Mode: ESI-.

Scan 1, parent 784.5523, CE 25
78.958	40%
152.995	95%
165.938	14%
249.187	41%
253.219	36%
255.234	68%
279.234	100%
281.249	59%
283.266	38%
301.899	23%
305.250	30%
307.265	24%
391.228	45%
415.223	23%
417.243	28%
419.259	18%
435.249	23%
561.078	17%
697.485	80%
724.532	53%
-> Tentative composition C43H79NO9P-. This ion alone may not settle the call. (p = 0.58) The spectrum may be mixed. It comes off at 9.1 min.
Peak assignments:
152.995 C3H6O5P-
249.187 C16H25O2-
255.234 C16H31O2-
279.234 C18H31O2-
281.249 C18H33O2-
283.266 C18H35O2-
305.250 C20H33O2-
307.265 C20H35O2-
391.228 C26H31O3-
419.259 C28H35O3-
697.485 C39H70O8P-
724.532 C41H75NO7P-

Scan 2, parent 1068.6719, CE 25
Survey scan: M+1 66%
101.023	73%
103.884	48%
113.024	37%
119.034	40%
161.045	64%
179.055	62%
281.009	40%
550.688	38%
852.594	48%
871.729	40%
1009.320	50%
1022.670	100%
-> Tentative composition C53H98NO20-. It comes off at 9.1 min.

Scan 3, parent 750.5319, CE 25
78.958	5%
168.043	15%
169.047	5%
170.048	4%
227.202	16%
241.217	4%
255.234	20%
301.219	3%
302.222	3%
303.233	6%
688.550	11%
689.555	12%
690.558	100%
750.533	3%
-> The ion is C39H77NO10P-. A better scan would help confirm this. The spectrum may be mixed. It comes off at 9.1 min.

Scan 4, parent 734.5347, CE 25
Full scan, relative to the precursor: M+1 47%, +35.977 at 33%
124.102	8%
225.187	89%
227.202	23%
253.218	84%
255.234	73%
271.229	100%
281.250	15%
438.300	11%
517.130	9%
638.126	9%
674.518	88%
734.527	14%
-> Probably PC O-30:1, C38H76NO7P, as [M+HCOO]-. A better scan would help confirm this. (p = 0.80). It comes off at 9.1 min.
Peak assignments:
225.187 C14H25O2-
227.202 C14H27O2-
253.218 C16H29O2-
255.234 C16H31O2-
271.229 C16H31O3-
281.250 C18H33O2-
438.300 C21H45NO6P-
734.527 precursor

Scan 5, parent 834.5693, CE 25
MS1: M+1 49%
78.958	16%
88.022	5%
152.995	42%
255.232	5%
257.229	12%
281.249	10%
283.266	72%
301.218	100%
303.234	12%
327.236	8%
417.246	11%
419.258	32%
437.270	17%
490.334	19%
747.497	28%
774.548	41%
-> Tentatively the lipid PC O-38:7 (C46H80NO7P, [M+HCOO]-). (p = 0.60). It comes off at 9.2 min.
Peak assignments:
78.958 O3P-
152.995 C3H6O5P-
257.229 C19H29-
281.249 C18H33O2-
283.266 C18H35O2-
301.218 C20H29O2-
303.234 C20H31O2-
417.246 C24H36NO3P-•
419.258 C21H40O6P-
437.270 C28H37O4-
747.497 C43H72O8P-
774.548 C45H77NO7P-

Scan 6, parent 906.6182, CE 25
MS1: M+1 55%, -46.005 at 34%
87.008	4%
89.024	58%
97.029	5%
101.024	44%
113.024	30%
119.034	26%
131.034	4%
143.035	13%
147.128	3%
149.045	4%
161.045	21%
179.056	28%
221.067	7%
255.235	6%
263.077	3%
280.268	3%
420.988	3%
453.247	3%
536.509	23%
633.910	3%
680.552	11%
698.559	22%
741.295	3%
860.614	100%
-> The ion is C47H88NO15-. It comes off at 9.2 min.

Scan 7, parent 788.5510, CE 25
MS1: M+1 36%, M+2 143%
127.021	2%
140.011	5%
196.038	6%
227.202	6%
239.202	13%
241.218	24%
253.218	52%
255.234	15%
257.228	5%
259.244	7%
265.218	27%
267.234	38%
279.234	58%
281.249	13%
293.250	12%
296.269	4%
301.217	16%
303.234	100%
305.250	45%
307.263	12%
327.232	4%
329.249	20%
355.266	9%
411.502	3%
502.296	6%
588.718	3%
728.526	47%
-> Ion C42H79NO10P-, likely [M+HCOO]- of C41H78NO8P; structure open. Class: Glycerophospholipids. (p = 0.90). It comes off at 9.2 min.
Peak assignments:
140.011 C2H7NO4P-
227.202 C14H27O2-
239.202 C15H27O2-
241.218 C15H29O2-
253.218 C16H29O2-
255.234 C16H31O2-
257.228 C19H29-
259.244 C19H31-
265.218 C17H29O2-
267.234 C17H31O2-
279.234 C18H31O2-
281.249 C18H33O2-
293.250 C19H33O2-
301.217 C20H29O2-
303.234 C20H31O2-
305.250 C20H33O2-
327.232 C15H36O5P-
329.249 C22H33O2-
355.266 C24H35O2-
502.296 C25H45NO7P-
728.526 C40H75NO8P-

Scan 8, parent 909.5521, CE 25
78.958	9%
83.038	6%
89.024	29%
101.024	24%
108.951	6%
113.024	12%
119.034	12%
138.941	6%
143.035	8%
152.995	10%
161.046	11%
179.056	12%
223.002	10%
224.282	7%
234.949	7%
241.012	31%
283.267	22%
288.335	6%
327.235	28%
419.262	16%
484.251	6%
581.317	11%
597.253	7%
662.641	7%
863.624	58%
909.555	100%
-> The ion is C49H82O13P-. The spectrum may be mixed. It comes off at 9.3 min.

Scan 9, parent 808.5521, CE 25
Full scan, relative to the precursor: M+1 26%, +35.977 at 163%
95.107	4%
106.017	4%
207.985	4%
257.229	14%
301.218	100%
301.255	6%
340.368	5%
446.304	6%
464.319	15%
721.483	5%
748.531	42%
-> Tentatively the lipid PC O-36:6 (C44H78NO7P, [M+HCOO]-). (p = 0.52). It comes off at 9.3 min.
Peak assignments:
257.229 C19H29-
301.218 C20H29O2-
301.255 C21H33O-
446.304 C23H45NO5P-
721.483 C41H70O8P-
748.531 C43H75NO7P-

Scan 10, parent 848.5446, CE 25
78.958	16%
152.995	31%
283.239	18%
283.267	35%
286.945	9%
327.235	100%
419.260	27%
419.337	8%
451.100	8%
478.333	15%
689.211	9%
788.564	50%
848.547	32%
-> Probably PS 41:6, C47H80NO10P, as [M-H]-. A better scan would help confirm this. (p = 0.73) The spectrum may be mixed. It comes off at 9.3 min.
Peak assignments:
327.235 C22H31O2-
419.260 C28H35O3-
478.333 C31H44NO3-
848.547 precursor

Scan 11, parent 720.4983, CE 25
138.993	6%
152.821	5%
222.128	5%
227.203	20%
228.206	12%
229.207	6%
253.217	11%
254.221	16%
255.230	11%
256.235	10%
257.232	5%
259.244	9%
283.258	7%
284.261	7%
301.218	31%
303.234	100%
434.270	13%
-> Ion C41H71NO7P-, likely [M-H]- of C41H72NO7P; structure open. (p = 0.84). It comes off at 9.3 min.
Peak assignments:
222.128 C9H21NO3P-
227.203 C14H27O2-
253.217 C16H29O2-
259.244 C19H31-
301.218 C20H29O2-
303.234 C20H31O2-
434.270 C21H41NO6P-

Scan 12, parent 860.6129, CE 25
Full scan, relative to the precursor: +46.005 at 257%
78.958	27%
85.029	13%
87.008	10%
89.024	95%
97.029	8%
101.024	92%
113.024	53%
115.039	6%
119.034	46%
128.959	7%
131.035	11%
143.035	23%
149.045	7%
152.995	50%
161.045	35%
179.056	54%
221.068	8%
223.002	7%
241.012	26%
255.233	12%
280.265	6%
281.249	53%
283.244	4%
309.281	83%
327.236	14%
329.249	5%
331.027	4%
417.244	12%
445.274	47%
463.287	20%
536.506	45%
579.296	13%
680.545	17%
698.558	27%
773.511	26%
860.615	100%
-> Tentative composition C46H86NO13-. It comes off at 9.3 min.

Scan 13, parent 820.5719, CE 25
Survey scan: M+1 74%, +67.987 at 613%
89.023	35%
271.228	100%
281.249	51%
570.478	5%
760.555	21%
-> Tentatively the lipid PC 34:1;O (C42H82NO9P, [M+HCOO]-). A better scan would help confirm this. (p = 0.88). It comes off at 9.4 min.
Peak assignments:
271.228 C16H31O3-
281.249 C18H33O2-

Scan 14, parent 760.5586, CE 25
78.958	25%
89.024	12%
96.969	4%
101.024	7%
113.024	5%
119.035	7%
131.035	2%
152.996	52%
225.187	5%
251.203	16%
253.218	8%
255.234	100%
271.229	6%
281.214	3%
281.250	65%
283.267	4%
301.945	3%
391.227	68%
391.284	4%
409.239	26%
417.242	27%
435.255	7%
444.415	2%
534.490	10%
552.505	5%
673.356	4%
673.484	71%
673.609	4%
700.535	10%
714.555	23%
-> Tentative composition C41H78NO11-. This ion alone may not settle the call. The spectrum may be mixed. It comes off at 9.4 min.

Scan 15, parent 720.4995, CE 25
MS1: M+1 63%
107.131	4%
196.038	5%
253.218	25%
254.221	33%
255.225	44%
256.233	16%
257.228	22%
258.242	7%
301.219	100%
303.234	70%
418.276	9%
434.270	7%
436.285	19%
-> Probably PE O-36:6, C41H72NO7P, as [M-H]-. (p = 0.80). It comes off at 9.4 min.
Peak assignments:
196.038 C5H11NO5P-
253.218 C16H29O2-
257.228 C19H29-
301.219 C20H29O2-
303.234 C20H31O2-
436.285 C21H43NO6P-

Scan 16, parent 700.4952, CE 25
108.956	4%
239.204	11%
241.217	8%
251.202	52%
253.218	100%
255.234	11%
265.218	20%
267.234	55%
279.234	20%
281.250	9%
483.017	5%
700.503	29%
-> Tentative composition C38H71NO8P-. It comes off at 9.4 min.
Peak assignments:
241.217 C15H29O2-
251.202 C16H27O2-
253.218 C16H29O2-
255.234 C16H31O2-
265.218 C17H29O2-
267.234 C17H31O2-
279.234 C18H31O2-
281.250 C18H33O2-

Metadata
Species: Homo sapiens
Mass spectrometer: ABI Sciex 6600 TripleTOF
Strain: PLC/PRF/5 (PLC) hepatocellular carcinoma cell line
Genotype: circLARP2 knockout
Material: Cultured cells
Sample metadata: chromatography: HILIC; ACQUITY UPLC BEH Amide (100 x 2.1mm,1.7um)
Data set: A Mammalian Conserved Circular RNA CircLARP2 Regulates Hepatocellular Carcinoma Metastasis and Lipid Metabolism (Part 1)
